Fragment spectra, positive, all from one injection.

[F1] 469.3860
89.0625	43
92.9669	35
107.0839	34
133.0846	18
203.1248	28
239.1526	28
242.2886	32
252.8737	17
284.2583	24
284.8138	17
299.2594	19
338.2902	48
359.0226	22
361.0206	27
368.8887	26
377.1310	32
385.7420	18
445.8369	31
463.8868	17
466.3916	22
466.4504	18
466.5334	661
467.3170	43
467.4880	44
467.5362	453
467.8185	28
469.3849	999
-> The ion is C26H54NaO5+. This ion alone may not settle the call. Some main peaks are unassigned, so the spectrum may be mixed. RT 8.6 min.

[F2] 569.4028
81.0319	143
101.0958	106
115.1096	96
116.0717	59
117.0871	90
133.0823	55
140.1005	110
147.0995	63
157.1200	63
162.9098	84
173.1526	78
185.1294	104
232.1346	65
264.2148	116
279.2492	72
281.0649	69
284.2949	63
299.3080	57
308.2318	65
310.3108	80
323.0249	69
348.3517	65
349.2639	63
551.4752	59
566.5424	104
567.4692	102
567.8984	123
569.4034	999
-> Tentative composition C30H58NaO8+. This scan alone may not settle the call. RT 8.6 min.

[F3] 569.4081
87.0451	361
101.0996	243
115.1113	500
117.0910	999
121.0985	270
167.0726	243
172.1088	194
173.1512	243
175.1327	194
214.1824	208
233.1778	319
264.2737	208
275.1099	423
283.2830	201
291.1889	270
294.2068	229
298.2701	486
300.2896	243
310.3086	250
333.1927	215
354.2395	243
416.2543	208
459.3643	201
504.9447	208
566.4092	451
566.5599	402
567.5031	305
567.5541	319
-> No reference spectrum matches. No formula scored well. Low-mass fragments fit 117.0910 C6H13O2+. RT 8.6 min.

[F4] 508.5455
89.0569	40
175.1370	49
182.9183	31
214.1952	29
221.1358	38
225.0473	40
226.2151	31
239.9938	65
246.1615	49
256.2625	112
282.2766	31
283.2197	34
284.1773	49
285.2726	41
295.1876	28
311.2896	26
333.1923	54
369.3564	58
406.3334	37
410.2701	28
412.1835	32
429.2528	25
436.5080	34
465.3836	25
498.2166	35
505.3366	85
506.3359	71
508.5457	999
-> Tentative composition C34H70NO+. RT 8.6 min.

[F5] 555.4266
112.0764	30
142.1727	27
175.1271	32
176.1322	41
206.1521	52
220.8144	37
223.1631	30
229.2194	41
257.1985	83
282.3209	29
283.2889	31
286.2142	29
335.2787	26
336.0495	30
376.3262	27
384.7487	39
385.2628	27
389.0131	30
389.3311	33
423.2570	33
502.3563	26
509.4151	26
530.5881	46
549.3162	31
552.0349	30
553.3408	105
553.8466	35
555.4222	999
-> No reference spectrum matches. No formula scored well. Low-mass fragments fit 112.0764 C6H10NO+. RT 8.7 min.

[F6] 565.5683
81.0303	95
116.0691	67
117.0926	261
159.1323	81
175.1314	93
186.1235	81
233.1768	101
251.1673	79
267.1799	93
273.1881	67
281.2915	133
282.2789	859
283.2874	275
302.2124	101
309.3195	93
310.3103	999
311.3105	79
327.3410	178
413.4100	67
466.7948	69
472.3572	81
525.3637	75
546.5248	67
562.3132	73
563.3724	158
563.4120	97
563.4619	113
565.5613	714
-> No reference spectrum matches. Tentative formulas, best first: C36H73N2O2+, score 0.13. RT 8.9 min.

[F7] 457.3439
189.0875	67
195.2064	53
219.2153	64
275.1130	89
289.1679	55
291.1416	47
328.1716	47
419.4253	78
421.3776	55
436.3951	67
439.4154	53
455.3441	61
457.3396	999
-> Tentative composition C28H45N2O3+. This scan alone may not settle the call. RT 8.9 min.

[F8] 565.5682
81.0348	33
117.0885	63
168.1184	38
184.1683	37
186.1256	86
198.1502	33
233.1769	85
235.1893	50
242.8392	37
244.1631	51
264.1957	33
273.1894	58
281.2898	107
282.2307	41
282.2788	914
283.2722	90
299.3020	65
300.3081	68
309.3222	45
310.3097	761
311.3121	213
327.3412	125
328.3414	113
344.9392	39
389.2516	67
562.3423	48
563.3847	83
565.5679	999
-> Tentative composition C36H73N2O2+. RT 8.9 min.
Candidates for C36H72N2O2 [M+H]+, with the chance of each: N-[2-(hexadecanoylamino)ethyl]octadecanamide, CCCCCCCCCCCCCCCCCC(=O)NCCNC(=O)CCCCCCCCCCCCCCC: 0.21; N-[4-(hexadecanoylamino)butyl]hexadecanamide, CCCCCCCCCCCCCCCC(=O)NCCCCNC(=O)CCCCCCCCCCCCCCC: 0.15; other: 0.64
Assigned peaks: 282.2788: C18H36NO+; 283.2722: C17H35N2O+; 310.3097: C20H40NO+; 565.5679: C36H73N2O2+ precursor

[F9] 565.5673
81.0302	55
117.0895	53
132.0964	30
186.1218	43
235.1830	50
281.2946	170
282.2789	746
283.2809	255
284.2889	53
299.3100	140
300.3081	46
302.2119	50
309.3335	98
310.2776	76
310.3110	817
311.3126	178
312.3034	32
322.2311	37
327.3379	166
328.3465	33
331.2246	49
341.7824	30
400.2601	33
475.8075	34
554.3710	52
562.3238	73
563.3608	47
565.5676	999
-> Likely N-[2-(hexadecanoylamino)ethyl]octadecanamide, CCCCCCCCCCCCCCCCCC(=O)NCCNC(=O)CCCCCCCCCCCCCCC or a close isomer (C36H72N2O2, [M+H]+). Class: Fatty Acyls. This scan alone may not settle the call. RT 8.9 min.
Candidates for C36H72N2O2 [M+H]+, with the chance of each: N-[2-(hexadecanoylamino)ethyl]octadecanamide, CCCCCCCCCCCCCCCCCC(=O)NCCNC(=O)CCCCCCCCCCCCCCC: 0.74; other: 0.26
Assigned peaks: 281.2946: C18H37N2+; 282.2789: C18H36NO+; 310.3110: C20H40NO+; 327.3379: C20H43N2O+; 565.5676: C36H73N2O2+ precursor

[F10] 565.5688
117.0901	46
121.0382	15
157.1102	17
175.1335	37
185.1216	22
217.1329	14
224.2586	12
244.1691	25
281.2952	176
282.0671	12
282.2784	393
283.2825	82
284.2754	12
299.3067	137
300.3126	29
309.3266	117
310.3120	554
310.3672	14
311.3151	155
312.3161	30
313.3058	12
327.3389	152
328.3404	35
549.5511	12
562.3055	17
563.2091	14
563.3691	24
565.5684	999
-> The ion is C36H73N2O2+. This scan alone may not settle the call. RT 9.0 min.

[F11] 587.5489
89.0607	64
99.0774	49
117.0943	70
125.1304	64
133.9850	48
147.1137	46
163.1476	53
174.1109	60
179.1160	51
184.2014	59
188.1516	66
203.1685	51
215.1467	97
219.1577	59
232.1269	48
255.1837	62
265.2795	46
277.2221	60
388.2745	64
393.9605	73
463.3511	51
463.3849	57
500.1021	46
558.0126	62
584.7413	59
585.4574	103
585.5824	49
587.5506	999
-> Tentative composition C36H72N2NaO2+. This ion alone may not settle the call. RT 9.0 min.

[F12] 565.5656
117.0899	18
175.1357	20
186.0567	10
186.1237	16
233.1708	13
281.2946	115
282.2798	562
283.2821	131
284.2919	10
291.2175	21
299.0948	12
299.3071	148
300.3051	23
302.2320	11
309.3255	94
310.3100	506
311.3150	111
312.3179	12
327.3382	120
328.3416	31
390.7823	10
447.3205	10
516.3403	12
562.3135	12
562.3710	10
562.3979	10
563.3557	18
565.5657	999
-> Likely N-[2-(hexadecanoylamino)ethyl]octadecanamide, CCCCCCCCCCCCCCCCCC(=O)NCCNC(=O)CCCCCCCCCCCCCCC or a close isomer (C36H72N2O2, [M+H]+). RT 9.0 min.
Candidates for C36H72N2O2 [M+H]+, with the chance of each: N-[2-(hexadecanoylamino)ethyl]octadecanamide, CCCCCCCCCCCCCCCCCC(=O)NCCNC(=O)CCCCCCCCCCCCCCC: 0.72; other: 0.28
Assigned peaks: 281.2946: C18H37N2+; 282.2798: C18H36NO+; 309.3255: C20H41N2+; 310.3100: C20H40NO+; 327.3382: C20H43N2O+; 565.5657: C36H73N2O2+ precursor

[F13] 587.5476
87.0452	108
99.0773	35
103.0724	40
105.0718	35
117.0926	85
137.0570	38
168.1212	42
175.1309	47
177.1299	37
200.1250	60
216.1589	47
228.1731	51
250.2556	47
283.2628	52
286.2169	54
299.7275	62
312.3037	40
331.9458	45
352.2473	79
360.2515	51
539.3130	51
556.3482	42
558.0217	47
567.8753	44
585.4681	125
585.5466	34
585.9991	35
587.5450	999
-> Tentative composition C36H72N2NaO2+. This ion alone may not settle the call. RT 9.0 min.

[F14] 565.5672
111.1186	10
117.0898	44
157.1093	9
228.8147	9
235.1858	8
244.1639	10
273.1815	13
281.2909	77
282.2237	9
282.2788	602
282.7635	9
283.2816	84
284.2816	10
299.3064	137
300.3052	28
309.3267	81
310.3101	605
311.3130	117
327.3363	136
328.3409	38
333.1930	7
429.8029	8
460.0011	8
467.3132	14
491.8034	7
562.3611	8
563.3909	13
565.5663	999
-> Likely N-[2-(hexadecanoylamino)ethyl]octadecanamide, CCCCCCCCCCCCCCCCCC(=O)NCCNC(=O)CCCCCCCCCCCCCCC or a close isomer (C36H72N2O2, [M+H]+). RT 9.0 min.
Candidates for C36H72N2O2 [M+H]+, with the chance of each: N-[2-(hexadecanoylamino)ethyl]octadecanamide, CCCCCCCCCCCCCCCCCC(=O)NCCNC(=O)CCCCCCCCCCCCCCC: 0.73; other: 0.27
Assigned peaks: 117.0898: C6H13O2+; 282.2788: C18H36NO+; 299.3064: C18H39N2O+; 309.3267: C20H41N2+; 310.3101: C20H40NO+; 327.3363: C20H43N2O+; 565.5663: C36H73N2O2+ precursor

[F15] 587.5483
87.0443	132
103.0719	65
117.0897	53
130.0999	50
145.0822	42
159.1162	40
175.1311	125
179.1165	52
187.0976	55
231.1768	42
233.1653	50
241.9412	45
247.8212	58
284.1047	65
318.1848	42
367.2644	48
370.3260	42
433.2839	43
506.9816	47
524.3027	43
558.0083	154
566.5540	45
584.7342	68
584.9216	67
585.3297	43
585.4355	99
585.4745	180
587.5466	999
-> Tentative composition C36H72N2NaO2+. This ion alone may not settle the call. RT 9.0 min.

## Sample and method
Species: Homo sapiens
Acquired on: maXis impact HD
Extract: 90% ethanol-water
Material: stool (fecal swab)
Method: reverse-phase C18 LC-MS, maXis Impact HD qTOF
Study: American Gut Phase 1 - Metabolomics
Tags: human, stool, fecal, metabolome
